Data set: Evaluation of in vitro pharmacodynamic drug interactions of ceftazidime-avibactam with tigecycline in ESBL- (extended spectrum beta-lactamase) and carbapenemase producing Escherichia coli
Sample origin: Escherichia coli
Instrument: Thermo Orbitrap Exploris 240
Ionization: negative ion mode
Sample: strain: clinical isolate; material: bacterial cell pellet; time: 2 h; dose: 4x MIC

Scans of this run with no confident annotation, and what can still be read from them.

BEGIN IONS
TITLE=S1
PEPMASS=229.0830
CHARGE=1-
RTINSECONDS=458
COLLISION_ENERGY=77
65.0272 225 C4H3N-•
66.3152 242
87.2543 220
119.4387 228
141.0671 999 C6H9N2O2- (loss of C3H4O3)
185.0571 707 C7H9N2O4- (loss of C2H4O)
END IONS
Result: C9H13N2O5-; most likely C9H14N2O5 as [M-H]-. No structure assigned.
Candidates for C9H14N2O5 [M-H]-, with the chance of each: 9% CC(O)C(NC(=O)C1CCC(=O)N1)C(=O)O | 3% CC(O)C1NC(=O)C(CCC(=O)O)NC1=O (in silico) | 88% none of these

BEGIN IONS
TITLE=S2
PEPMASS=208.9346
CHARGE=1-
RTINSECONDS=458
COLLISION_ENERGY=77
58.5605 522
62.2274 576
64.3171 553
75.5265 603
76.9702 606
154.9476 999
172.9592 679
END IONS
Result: Likely inorganic or metal-containing ion. This scan alone may not settle the call.

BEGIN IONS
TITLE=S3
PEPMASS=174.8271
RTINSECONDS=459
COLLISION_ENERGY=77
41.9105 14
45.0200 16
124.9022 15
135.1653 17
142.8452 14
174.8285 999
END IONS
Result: Likely inorganic or metal-containing ion. This scan alone may not settle the call.
